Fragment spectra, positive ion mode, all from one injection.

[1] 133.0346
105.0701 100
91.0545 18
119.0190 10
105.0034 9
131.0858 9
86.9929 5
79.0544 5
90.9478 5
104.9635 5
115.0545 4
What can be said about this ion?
Not annotated. Retention 13.3 min.

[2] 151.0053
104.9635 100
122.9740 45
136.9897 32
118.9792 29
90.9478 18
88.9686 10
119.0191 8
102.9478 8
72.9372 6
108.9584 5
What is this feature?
Likely inorganic or metal-containing ion. (p = 0.80). Retention 13.3 min.

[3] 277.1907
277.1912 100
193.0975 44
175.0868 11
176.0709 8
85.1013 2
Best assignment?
C16H25N2O2+; most likely C16H24N2O2 as [M+H]+. No structure assigned. (p = 0.76). Retention 13.3 min.
Peak formulas, by exact mass: m/z 85.1013 C6H13+ loss of C10H12N2O2; m/z 175.0868 C10H11N2O+ loss of C6H14O; m/z 176.0709 C10H10NO2+ loss of C6H15N; m/z 193.0975 C10H13N2O2+ loss of C6H12; m/z 277.1912 C16H25N2O2+ precursor

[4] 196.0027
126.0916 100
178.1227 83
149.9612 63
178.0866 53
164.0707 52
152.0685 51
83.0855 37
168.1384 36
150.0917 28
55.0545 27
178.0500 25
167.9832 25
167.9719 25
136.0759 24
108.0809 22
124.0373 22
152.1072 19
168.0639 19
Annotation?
Reads as iron adduct ion (FeC4H12O5+). This scan alone may not settle the call. (p = 0.95). Retention 13.3 min.

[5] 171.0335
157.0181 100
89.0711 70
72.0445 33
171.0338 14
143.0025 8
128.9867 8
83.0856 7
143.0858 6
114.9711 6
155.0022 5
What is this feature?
Reads as calcium adduct ion (CaC7H10NNa+). (p = 0.72). Retention 13.3 min.

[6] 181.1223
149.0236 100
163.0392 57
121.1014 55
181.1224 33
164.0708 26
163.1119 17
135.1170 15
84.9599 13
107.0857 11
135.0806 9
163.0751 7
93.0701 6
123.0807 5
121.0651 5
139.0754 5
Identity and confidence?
C11H17O2+; most likely C11H16O2 as [M+H]+. No structure assigned. Much of the strong signal is not assigned to this ion. Retention 13.3 min.

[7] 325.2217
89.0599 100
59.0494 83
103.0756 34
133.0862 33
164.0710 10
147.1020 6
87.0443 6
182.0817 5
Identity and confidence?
C15H33O7+; most likely C15H32O7 as [M+H]+. No structure assigned. This scan alone may not settle the call. (p = 0.87). Retention 13.3 min.
Peak formulas, by exact mass: m/z 59.0494 C3H7O+; m/z 87.0443 C4H7O2+; m/z 89.0599 C4H9O2+; m/z 103.0756 C5H11O2+; m/z 133.0862 C6H13O3+ loss of C9H20O4; m/z 147.1020 C7H15O3+ loss of C8H18O4
Structure candidates for C15H32O7 [M+H]+, most likely first: OCCCOCCCOCCCOCCOCCOCCO (in silico) (0.05); CCOCCOCCOCCOCCOCCOCCOC (0.04); COCCOCCCOCCOCCOCCOCCOC (in silico) (0.03); none of these (0.88)

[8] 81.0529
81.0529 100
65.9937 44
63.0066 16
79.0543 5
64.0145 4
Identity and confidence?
Best ion formula, uncertain: C5H6N+. The selected precursor is its M+1 isotope peak. Retention 13.3 min.

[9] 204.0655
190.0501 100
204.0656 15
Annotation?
C11H10NO3+; most likely C11H9NO3 as [M+H]+. No structure assigned. (p = 0.71). Retention 13.3 min.
Peak formulas, by exact mass: m/z 190.0501 C10H8NO3+ loss of CH2; m/z 204.0656 C11H10NO3+ precursor

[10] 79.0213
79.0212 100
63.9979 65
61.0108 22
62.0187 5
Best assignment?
C2H6OS, seen as [M+H]+; assigned to Dimethyl sulfoxide, C[S+](C)[O-]. (p = 0.90). Retention 13.4 min.
Peak formulas, by exact mass: m/z 61.0108 C2H5S+ loss of H2O; m/z 79.0212 C2H7OS+ precursor
Structure candidates for C2H6OS [M+H]+, most likely first: Dimethyl sulfoxide, C[S+](C)[O-] (0.90); none of these (0.10)

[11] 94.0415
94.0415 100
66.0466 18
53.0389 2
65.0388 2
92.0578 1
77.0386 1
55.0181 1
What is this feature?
Neutral losses: CO to 66.0466. By mass alone: 65.0388 C5H5+, 53.0389 C4H5+. Retention 13.4 min.

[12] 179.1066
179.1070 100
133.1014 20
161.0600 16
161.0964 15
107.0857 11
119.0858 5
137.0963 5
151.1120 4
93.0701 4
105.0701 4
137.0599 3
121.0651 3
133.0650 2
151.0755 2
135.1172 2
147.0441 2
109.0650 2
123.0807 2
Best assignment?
C11H15O2+; most likely C11H14O2 as [M+H]+. No structure assigned. (p = 0.76). Retention 13.4 min.
Peak formulas, by exact mass: m/z 93.0701 C7H9+ loss of C4H6O2; m/z 105.0701 C8H9+ loss of C3H6O2; m/z 107.0857 C8H11+ loss of C3H4O2; m/z 109.0650 C7H9O+ loss of C4H6O; m/z 119.0858 C9H11+ loss of C2H4O2; m/z 121.0651 C8H9O+ loss of C3H6O; m/z 123.0807 C8H11O+ loss of C3H4O; m/z 133.0650 C9H9O+ loss of C2H6O; m/z 133.1014 C10H13+ loss of CH2O2; m/z 135.1172 C10H15+ loss of CO2; m/z 137.0599 C8H9O2+ loss of C3H6; m/z 137.0963 C9H13O+ loss of C2H2O; m/z 151.0755 C9H11O2+ loss of C2H4; m/z 151.1120 C10H15O+ loss of CO; m/z 161.0964 C11H13O+ loss of H2O; m/z 179.1070 C11H15O2+ precursor
Structure candidates, most likely first: Loliolide, CC1(C)CC(O)CC2(C)OC(=O)C=C12 as [M+H-H2O]+ (0.19); 4a,7-dimethyl-6,8a-dihydro-5H-chromen-2-one, CC1=CC2OC(=O)C=CC2(C)CC1 as [M+H]+ (0.04); none of these (0.77)

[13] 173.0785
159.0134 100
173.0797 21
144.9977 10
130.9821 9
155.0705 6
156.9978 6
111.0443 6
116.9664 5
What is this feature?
Best ion formula, uncertain: C6H14NaO4+. This ion alone may not settle the call. Much of the strong signal is not assigned to this ion. Retention 13.4 min.

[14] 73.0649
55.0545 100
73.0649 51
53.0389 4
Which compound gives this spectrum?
C4H9O+; most likely C4H8O as [M+H]+. No structure assigned. (p = 0.95). Retention 13.4 min.
Peak formulas, by exact mass: m/z 55.0545 C4H7+ loss of H2O; m/z 73.0649 C4H9O+ precursor
Structure candidates for C4H8O [M+H]+, most likely first: Butanone, CCC(C)=O (0.47); 2-methylpropanal, CC(C)C=O (0.11); none of these (0.42)

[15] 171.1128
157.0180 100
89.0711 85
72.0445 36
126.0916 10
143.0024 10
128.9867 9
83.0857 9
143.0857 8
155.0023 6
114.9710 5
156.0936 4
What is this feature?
Best ion formula, uncertain: C8H15N2O2+. (p = 0.51). Retention 13.5 min.
Peak formulas, by exact mass: m/z 72.0445 C3H6NO+ loss of C5H9NO; m/z 83.0857 C6H11+ loss of C2H4N2O2; m/z 89.0711 C3H9N2O+ loss of C5H6O; m/z 126.0916 C7H12NO+ loss of CH3NO

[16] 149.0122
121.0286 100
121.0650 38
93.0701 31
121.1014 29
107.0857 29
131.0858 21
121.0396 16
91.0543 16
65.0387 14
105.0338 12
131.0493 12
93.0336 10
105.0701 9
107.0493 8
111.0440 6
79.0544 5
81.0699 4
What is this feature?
Unassigned. Retention 13.5 min.

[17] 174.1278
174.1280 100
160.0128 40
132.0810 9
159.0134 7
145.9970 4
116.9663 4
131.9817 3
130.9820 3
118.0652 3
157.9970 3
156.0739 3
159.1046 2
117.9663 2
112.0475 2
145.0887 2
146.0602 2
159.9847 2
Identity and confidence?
Ion formula C12H16N+; adduct and structure open. This scan alone may not settle the call. Retention 13.5 min.

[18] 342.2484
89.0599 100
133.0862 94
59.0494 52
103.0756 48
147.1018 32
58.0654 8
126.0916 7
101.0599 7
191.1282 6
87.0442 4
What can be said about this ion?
C15H36NO7+; most likely C15H32O7 as [M+NH4]+. No structure assigned. (p = 0.90). Retention 13.5 min.
Peak formulas, by exact mass: m/z 59.0494 C3H7O+; m/z 87.0442 C4H7O2+; m/z 89.0599 C4H9O2+; m/z 101.0599 C5H9O2+; m/z 103.0756 C5H11O2+; m/z 133.0862 C6H13O3+; m/z 147.1018 C7H15O3+ loss of C8H21NO4
Structure candidates for C15H32O7 [M+NH4]+, most likely first: CC(CO)OCC(C)OCC(C)OCCOCCOCCO (in silico) (0.06); CC(O)COC(C)COC(C)COCCOCCOCCO (in silico) (0.06); CCOCCOCCOCCOCCOCCOCCOC (0.06); none of these (0.82)

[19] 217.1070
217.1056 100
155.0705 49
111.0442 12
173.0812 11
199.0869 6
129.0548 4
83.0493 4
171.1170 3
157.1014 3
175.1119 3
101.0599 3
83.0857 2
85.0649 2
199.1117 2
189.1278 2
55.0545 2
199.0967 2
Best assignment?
Ranked ion formulas (unconfirmed): C10H17O5+ (score 0.87, explains 68%). The first would be C10H16O5 as [M+H]+. If C10H17O5+: assigned ions: 199.0967 C10H15O4+, 173.0812 C8H13O4+, 155.0705 C8H11O3+, 129.0548 C6H9O3+, 111.0442 C6H7O2+, 101.0599 C5H9O2+, 85.0649 C5H9O+, 83.0857 C6H11+, 83.0493 C5H7O+, 55.0545 C4H7+. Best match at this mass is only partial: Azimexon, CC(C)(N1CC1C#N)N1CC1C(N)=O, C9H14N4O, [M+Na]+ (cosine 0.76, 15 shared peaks). Retention 13.5 min.

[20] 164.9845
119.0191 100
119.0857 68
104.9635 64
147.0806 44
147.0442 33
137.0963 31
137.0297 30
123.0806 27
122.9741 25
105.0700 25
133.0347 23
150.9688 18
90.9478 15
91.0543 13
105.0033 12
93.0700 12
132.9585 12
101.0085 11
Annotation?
Reads as iron adduct ion (FeC3H9O4+). This scan alone may not settle the call. (p = 0.95). Retention 13.5 min.

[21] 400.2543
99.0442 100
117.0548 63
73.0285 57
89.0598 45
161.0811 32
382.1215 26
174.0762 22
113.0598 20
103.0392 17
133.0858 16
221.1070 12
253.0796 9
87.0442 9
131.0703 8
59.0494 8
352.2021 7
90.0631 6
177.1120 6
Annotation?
Best ion formula, uncertain: C17H38NO9+. (p = 0.88). Retention 13.5 min.
Peak formulas, by exact mass: m/z 59.0494 C3H7O+; m/z 73.0285 C3H5O2+; m/z 87.0442 C4H7O2+; m/z 89.0598 C4H9O2+; m/z 99.0442 C5H7O2+; m/z 103.0392 C4H7O3+; m/z 113.0598 C6H9O2+; m/z 117.0548 C5H9O3+; m/z 131.0703 C6H11O3+; m/z 133.0858 C6H13O3+; m/z 161.0811 C7H13O4+; m/z 174.0762 C7H12NO4+; m/z 177.1120 C8H17O4+

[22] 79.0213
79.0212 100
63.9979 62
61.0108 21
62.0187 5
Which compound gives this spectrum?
C2H6OS, seen as [M+H]+; assigned to Dimethyl sulfoxide, C[S+](C)[O-]. (p = 0.90). Retention 13.5 min.
Peak formulas, by exact mass: m/z 61.0108 C2H5S+ loss of H2O; m/z 79.0212 C2H7OS+ precursor
Structure candidates for C2H6OS [M+H]+, most likely first: Dimethyl sulfoxide, C[S+](C)[O-] (0.90); none of these (0.10)

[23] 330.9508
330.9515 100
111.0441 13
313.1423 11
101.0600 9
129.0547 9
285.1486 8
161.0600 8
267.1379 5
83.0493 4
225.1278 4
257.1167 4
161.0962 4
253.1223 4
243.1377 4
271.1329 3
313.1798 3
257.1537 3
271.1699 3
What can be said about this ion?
Ion formula C8H11Cl3NaO6+; adduct and structure open. This ion alone may not settle the call. Retention 13.5 min.

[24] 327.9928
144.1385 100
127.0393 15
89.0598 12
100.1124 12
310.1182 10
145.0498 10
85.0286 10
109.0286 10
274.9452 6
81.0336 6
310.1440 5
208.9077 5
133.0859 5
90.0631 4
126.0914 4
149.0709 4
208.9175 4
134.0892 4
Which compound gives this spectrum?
By mass alone: 127.0393 C6H7O3+, 100.1124 C6H14N+, 89.0598 C4H9O2+, 85.0286 C4H5O2+, 81.0336 C5H5O+. Retention 13.6 min.

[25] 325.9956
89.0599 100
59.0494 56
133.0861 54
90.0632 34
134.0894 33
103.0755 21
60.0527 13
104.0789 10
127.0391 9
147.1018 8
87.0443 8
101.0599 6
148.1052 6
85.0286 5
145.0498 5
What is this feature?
C8H15Cl3NO6+; most likely C8H11Cl3O6 as [M+NH4]+. No structure assigned. (p = 0.73). Retention 13.6 min.
Peak formulas, by exact mass: m/z 59.0494 C3H7O+; m/z 85.0286 C4H5O2+; m/z 87.0443 C4H7O2+; m/z 89.0599 C4H9O2+; m/z 101.0599 C5H9O2+; m/z 103.0755 C5H11O2+; m/z 127.0391 C6H7O3+ loss of C2H8Cl3NO3; m/z 133.0861 C6H13O3+ loss of C2H2Cl3NO3; m/z 145.0498 C6H9O4+ loss of C2H6Cl3NO2; m/z 147.1018 C7H15O3+ loss of CCl3NO3
Structure candidates for C8H11Cl3O6 [M+NH4]+, most likely first: Chloralose, OCC(O)C1OC2OC(C(Cl)(Cl)Cl)OC2C1O (0.36); OC1OC(COC(Cl)=C(Cl)Cl)C(O)C(O)C1O (in silico) (0.04); none of these (0.60)

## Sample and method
MS platform: Q Exactive HF
Study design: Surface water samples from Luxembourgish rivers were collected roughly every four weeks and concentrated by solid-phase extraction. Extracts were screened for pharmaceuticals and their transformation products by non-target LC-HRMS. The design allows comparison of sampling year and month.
Material: river surface water
Method: LC-HRMS Q Exactive HF, positive mode
Extract: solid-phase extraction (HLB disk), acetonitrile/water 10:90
Setting: river, Luxembourg monitoring
Data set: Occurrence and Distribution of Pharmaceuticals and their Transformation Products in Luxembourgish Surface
